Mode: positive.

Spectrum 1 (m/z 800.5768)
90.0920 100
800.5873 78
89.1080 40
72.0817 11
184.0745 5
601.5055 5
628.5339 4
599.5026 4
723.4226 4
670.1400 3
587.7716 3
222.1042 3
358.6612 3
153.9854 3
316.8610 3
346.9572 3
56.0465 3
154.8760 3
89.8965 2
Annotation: Low-mass fragments fit 90.0920 C4H12NO+, 89.1080 C4H13N2+, 72.0817 C4H10N+. RT 1017 s.

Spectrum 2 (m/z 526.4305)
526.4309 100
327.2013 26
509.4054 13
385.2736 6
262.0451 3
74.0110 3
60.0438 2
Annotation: Mass differences fit NH3 to 509.4054. C27H60NO8+; most likely C27H56O8 as [M+NH4]+. No structure assigned. A better scan would help confirm this. RT 1017 s.
Candidates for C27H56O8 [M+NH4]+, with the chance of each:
CCCCCCCCCCCCCOCCOCCOCCOCCOCCOCCOCCO: 17%
CCCCCCCCCCCC(C)OCCOCCOCCOCCOCCOCCOCCO (in silico): 9%
something else: 74%

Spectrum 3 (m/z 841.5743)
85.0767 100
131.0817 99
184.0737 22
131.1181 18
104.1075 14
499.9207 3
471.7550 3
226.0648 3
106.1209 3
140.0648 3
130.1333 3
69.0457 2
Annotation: Low-mass fragments fit 104.1075 C5H14NO+, 85.0767 C4H9N2+. RT 1017 s.

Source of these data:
Organism: Mus musculus
Instrument: Q Exactive
Genotype: wild type
Extract: chloroform lipid extract, 3x diluted
Material: whole brain
Dataset: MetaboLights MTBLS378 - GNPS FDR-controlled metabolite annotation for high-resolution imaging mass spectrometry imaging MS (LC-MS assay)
